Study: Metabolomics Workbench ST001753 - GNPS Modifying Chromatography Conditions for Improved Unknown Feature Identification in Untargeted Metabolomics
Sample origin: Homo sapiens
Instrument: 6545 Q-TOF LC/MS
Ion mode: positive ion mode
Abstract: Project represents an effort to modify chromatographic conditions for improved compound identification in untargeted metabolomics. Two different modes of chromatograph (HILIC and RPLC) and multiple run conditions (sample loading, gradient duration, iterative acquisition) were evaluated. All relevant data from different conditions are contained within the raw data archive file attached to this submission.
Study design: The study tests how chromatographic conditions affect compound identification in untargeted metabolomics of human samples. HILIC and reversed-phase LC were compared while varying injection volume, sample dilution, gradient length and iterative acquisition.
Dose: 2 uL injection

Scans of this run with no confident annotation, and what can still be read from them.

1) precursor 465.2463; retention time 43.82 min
Top [> 50 %]	84.0816 [C5H10N+] / 294.1808 [C15H24N3O3+] / 448.2207 [C21H30N5O6+ (NH3 lost)] / 465.2447 [C21H33N6O6+ (precursor)]
High [15–50 %]	120.0815 [C8H10N+] / 147.1086 / 172.0733 / 264.9853 / 272.9516 / 280.9551 / 295.1808 [C19H23N2O+] / 319.1304 [C19H17N3O2+•] / 325.2677 / 351.1981 [C12H27N6O6+] / 430.2101 [C21H28N5O5+ (H2O + NH3 lost)] / 447.4057
Mid [4–15 %]	129.1064 / 260.1607 [C11H22N3O4+]
Tentative composition C21H33N6O6+. This scan alone may not settle the call. Estimated probability 0.69.

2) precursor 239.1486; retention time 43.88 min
Top [> 50 %]	45.0341 [C2H5O+]
High [15–50 %]	89.0593 [C4H9O2+]
Mid [4–15 %]	83.0858 [C6H11+] / 111.0412 / 133.0873 / 151.1487 / 181.1211 / 195.1210
Low [≤ 4 %]	135.0899
[M+H]+ of C10H22O6; probably pentaethylene glycol, OCCOCCOCCOCCOCCO or a near isomer. Likely class: Organooxygen compounds. Estimated probability 0.78.
Possible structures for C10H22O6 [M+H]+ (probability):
- 37% pentaethylene glycol, OCCOCCOCCOCCOCCO
- 63% something else

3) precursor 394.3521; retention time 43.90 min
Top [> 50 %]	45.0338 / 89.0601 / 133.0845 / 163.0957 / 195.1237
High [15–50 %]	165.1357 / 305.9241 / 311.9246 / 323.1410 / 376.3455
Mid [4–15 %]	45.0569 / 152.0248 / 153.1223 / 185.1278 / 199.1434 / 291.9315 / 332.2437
Composition C21H48NO5+; not identified further. This scan alone may not settle the call.

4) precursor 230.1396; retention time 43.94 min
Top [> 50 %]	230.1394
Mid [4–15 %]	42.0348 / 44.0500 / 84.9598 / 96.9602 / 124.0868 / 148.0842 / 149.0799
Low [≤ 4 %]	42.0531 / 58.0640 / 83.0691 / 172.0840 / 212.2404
Composition C12H16N5+; not identified further. This scan alone may not settle the call.

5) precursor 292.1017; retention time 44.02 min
Top [> 50 %]	69.0328 [C4H5O+] / 87.0310 / 97.0275 [C5H5O2+] / 102.0555 [C4H8NO2+] / 127.0375 / 130.0486 [C5H8NO3+] / 148.0572 / 226.0681
High [15–50 %]	43.0544 [C3H7+] / 68.0485 [C4H6N+] / 85.0275 [C4H5O2+] / 112.0371 / 114.0533 / 160.0596 [C6H10NO4+] / 228.0900 / 244.2506 / 251.0392 / 274.1396
Tentative composition C11H18NO8+. Estimated probability 0.80.
Possible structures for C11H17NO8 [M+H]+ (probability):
- 15% Sarmentosin epoxide, N#CC1(CO)OC1COC1OC(CO)C(O)C(O)C1O
- 85% something else

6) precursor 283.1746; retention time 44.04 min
Top [> 50 %]	45.0343 [C2H5O+]
High [15–50 %]	89.0584
Mid [4–15 %]	43.0190 / 69.0698 [C5H9+] / 97.0631 / 123.0644 [C4H11O4+] / 133.0819 / 156.0633 / 177.0857 / 178.0870 / 241.1430
Low [≤ 4 %]	89.1218 / 137.0975
[M+H]+ of C12H26O7; best candidate, uncertain: Hexaethylene glycol, OCCOCCOCCOCCOCCOCCO. This scan alone may not settle the call. Estimated probability 0.56.
Possible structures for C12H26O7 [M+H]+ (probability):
- 56% Hexaethylene glycol, OCCOCCOCCOCCOCCOCCO
- 44% something else

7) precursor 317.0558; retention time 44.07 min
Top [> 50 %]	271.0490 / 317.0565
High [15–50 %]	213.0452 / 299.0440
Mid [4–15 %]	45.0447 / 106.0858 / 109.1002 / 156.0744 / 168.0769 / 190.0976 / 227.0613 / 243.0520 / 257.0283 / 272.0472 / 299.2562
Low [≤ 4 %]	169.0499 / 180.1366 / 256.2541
Losses from the precursor: H2O to 299.0440, CH2O2 to 271.0490. Low-mass fragments fit 109.1002 C8H13+, 106.0858 C4H12NO2+. Formula candidates: C12H15Cl2N4O2+, score 0.12. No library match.

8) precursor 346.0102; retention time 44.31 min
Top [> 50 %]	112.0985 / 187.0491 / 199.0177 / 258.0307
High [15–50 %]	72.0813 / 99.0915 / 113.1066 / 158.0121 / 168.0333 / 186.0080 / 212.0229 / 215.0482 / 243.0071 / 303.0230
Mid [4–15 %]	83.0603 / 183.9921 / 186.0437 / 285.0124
Low-mass fragments fit 113.1066 C6H13N2+, 99.0915 C5H11N2+, 83.0603 C4H7N2+, 72.0813 C4H10N+. No formula scored well. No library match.

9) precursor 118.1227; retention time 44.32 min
Top [> 50 %]	44.0502 [C2H6N+ (C4H10O lost)] / 58.0658 [C3H8N+ (C3H8O lost)] / 59.0735 / 72.0813 [C4H10N+ (C2H6O lost)]
High [15–50 %]	45.0342 [C2H5O+ (C4H11N lost)] / 74.0963 [C4H12N+ (C2H4O lost)] / 100.1120 [C6H14N+ (H2O lost)] / 118.1225 [C6H16NO+ (precursor)]
Mid [4–15 %]	46.0654 [C2H8N+ (C4H8O lost)]
Low [≤ 4 %]	90.0910
Likely N,N-Diethylethanolamine, CCN(CC)CCO (C6H15NO, [M+H]+). Estimated probability 0.80.
Possible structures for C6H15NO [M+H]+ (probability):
- 80% N,N-Diethylethanolamine, CCN(CC)CCO
- 20% something else

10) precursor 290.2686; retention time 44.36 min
Top [> 50 %]	242.2461 [C15H32NO+ (CH4O2 lost)] / 290.2697 [C16H36NO3+ (precursor)]
High [15–50 %]	57.0710 / 58.0647 [C3H8N+] / 74.0604 [C3H8NO+] / 85.1017 [C6H13+] / 210.2200 [C14H28N+ (C2H8O3 lost)] / 272.2559
Mid [4–15 %]	43.0548 [C3H7+] / 45.0337 [C2H5O+] / 69.0681 / 88.0768 / 104.0703 [C4H10NO2+] / 122.0824 / 132.0649 / 187.0510 / 216.9761 / 228.2351
Likely formula C16H35NO3 ([M+H]+, ion C16H36NO3+). Likely class: Organonitrogen compounds. Estimated probability 0.73.
Possible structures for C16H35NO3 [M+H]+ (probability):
- 36% N,N-bis(2-hydroxyethyl)dodecan-1-amine oxide, CCCCCCCCCCCC[N+]([O-])(CCO)CCO
- 64% something else

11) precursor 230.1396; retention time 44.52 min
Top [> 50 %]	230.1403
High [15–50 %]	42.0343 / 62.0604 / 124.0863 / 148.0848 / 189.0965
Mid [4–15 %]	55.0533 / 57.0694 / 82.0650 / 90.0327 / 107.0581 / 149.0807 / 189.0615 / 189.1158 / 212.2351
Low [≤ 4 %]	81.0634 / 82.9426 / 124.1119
Composition C12H16N5+; not identified further. This scan alone may not settle the call.

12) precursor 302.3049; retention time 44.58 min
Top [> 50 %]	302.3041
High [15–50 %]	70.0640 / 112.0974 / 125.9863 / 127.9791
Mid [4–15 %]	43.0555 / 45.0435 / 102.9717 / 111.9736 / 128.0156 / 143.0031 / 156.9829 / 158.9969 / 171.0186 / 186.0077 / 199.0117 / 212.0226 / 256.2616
Tentative composition C18H40NO2+.

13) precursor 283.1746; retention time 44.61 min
Top [> 50 %]	45.0336 [C2H5O+] / 89.0597 [C4H9O2+ (piece *CCOCCO)]
High [15–50 %]	95.0840 / 133.0855 [C6H13O3+ (piece *CCOCCOCCO)] / 167.0715 / 177.0861 / 255.1003
Mid [4–15 %]	73.0397 / 92.0216 / 107.0681
Low [≤ 4 %]	80.9448 / 87.0403 / 283.1765 [C12H27O7+ (precursor)]
Likely Hexaethylene glycol, OCCOCCOCCOCCOCCOCCO (C12H26O7, [M+H]+). Likely class: Organooxygen compounds. This scan alone may not settle the call. Estimated probability 0.79.
Possible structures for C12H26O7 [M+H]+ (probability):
- 79% Hexaethylene glycol, OCCOCCOCCOCCOCCOCCO
- 21% something else

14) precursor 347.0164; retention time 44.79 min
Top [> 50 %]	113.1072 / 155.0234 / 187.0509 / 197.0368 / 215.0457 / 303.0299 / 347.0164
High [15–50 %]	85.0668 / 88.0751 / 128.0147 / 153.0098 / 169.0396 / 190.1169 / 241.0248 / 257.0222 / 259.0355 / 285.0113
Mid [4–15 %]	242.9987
Low-mass fragments fit 113.1072 C6H13N2+, 88.0751 C4H10NO+. No formula scored well. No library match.

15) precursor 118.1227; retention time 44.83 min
Top [> 50 %]	44.0502 [C2H6N+ (C4H10O lost)] / 58.0653 [C3H8N+ (C3H8O lost)] / 59.0733
High [15–50 %]	45.0340 [C2H5O+ (C4H11N lost)] / 72.0809 [C4H10N+ (C2H6O lost)] / 74.0966 [C4H12N+ (C2H4O lost)] / 100.1122 [C6H14N+ (H2O lost)] / 118.1224 [C6H16NO+ (precursor)]
Mid [4–15 %]	46.0652 [C2H8N+ (C4H8O lost)]
Likely N,N-Diethylethanolamine, CCN(CC)CCO (C6H15NO, [M+H]+). Likely class: Organonitrogen compounds. Estimated probability 0.80.
Possible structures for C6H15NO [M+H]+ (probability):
- 80% N,N-Diethylethanolamine, CCN(CC)CCO
- 20% something else

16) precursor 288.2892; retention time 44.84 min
Top [> 50 %]	106.0856 [C4H12NO2+] / 288.2898 [C17H38NO2+ (precursor)]
High [15–50 %]	43.0550 [C3H7+] / 56.0454 / 70.0653 [C4H8N+] / 71.0848 [C5H11+] / 95.0833 / 211.0476
Mid [4–15 %]	45.0450 / 57.0724 / 125.9846 / 189.0816 / 270.2737
Low [≤ 4 %]	230.1239 / 270.7782
Composition C17H38NO2+; not identified further. Estimated probability 0.99.
Possible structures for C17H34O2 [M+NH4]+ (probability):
- 30% Methyl hexadecanoate, CCCCCCCCCCCCCCCC(=O)OC
- 10% FA 17:0, CCCCCCCCCCCCCCCCC(=O)O
- 60% something else

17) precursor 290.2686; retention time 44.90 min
Top [> 50 %]	242.2464 [C15H32NO+ (CH4O2 lost)] / 290.2678 [C16H36NO3+ (precursor)]
High [15–50 %]	43.0549 [C3H7+] / 57.0711 / 58.0642 [C3H8N+] / 74.0597 [C3H8NO+] / 88.0751 [C4H10NO+] / 118.0840
Mid [4–15 %]	45.0337 [C2H5O+] / 69.0695 [C5H9+] / 71.0857 [C5H11+] / 86.0575 / 86.9759 / 122.0803 [C4H12NO3+] / 125.9875 / 190.1011 / 228.1893 / 246.9988
[M+H]+ of C16H35NO3; a weak lead is N,N-bis(2-hydroxyethyl)dodecan-1-amine oxide, CCCCCCCCCCCC[N+]([O-])(CCO)CCO or something close to it. Estimated probability 0.51.
Possible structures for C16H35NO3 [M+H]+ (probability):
- 51% N,N-bis(2-hydroxyethyl)dodecan-1-amine oxide, CCCCCCCCCCCC[N+]([O-])(CCO)CCO
- 49% something else

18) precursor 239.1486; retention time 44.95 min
Top [> 50 %]	45.0342 [C2H5O+]
High [15–50 %]	89.0588 [C4H9O2+]
Mid [4–15 %]	55.0540 [C4H7+] / 81.0673 / 96.0610 / 133.0862 [C6H13O3+] / 159.1184 / 196.0692
Low [≤ 4 %]	59.0459 / 85.0266 / 135.0890
[M+H]+ of C10H22O6; probably pentaethylene glycol, OCCOCCOCCOCCOCCO or a near isomer. Estimated probability 0.77.
Possible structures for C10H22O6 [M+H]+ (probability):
- 37% pentaethylene glycol, OCCOCCOCCOCCOCCO
- 63% something else

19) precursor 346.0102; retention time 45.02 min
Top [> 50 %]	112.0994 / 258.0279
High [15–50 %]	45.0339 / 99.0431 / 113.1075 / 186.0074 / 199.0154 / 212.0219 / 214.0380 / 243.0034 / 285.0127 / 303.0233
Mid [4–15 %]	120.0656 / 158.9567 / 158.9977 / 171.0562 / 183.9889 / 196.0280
Low-mass fragments fit 120.0656 C4H10NO3+, 113.1075 C6H13N2+, 45.0339 C2H5O+. No formula scored well. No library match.

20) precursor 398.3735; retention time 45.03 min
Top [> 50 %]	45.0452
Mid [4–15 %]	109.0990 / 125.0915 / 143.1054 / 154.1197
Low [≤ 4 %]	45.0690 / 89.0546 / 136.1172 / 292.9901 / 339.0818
Formula candidates: C23H48N3O2+, score 0.30. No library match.

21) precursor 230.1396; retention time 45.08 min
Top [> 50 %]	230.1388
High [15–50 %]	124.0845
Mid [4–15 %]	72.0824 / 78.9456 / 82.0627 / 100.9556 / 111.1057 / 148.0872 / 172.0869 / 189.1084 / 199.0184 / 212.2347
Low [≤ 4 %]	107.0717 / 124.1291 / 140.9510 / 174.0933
Composition C12H16N5+; not identified further. This scan alone may not settle the call.

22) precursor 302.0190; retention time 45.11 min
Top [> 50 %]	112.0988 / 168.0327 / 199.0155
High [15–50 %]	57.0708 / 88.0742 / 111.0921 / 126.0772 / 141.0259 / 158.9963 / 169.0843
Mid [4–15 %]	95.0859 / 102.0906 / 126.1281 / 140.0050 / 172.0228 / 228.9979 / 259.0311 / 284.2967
Low-mass fragments fit 95.0859 C7H11+, 57.0708 C4H9+. No formula scored well. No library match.

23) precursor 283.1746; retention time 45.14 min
Top [> 50 %]	45.0343 [C2H5O+]
High [15–50 %]	46.0383 / 109.1009 [C8H13+]
Mid [4–15 %]	61.0387 / 63.0427 / 89.0596 [C4H9O2+] / 133.0838 / 148.0578 / 177.0854 / 199.0962 [C10H15O4+ (C2H12O3 lost)] / 266.0721
[M+H]+ of C12H26O7; best candidate, uncertain: Hexaethylene glycol, OCCOCCOCCOCCOCCOCCO. The call may need more than this one scan. Estimated probability 0.66.
Possible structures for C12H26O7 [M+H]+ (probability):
- 66% Hexaethylene glycol, OCCOCCOCCOCCOCCOCCO
- 34% something else

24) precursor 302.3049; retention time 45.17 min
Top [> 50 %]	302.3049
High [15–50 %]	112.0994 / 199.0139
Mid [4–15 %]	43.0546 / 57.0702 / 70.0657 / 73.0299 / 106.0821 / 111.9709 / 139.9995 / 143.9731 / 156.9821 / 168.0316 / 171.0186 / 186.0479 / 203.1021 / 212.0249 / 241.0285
Tentative composition C18H40NO2+.

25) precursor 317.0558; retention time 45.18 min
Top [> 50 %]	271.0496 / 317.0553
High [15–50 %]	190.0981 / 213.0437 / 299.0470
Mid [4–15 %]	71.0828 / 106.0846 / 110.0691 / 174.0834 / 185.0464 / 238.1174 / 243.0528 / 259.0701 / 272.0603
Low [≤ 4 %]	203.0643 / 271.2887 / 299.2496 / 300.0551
Losses from the precursor: CH2O2 to 271.0496. Formula candidates: C12H15Cl2N4O2+, score 0.14. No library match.
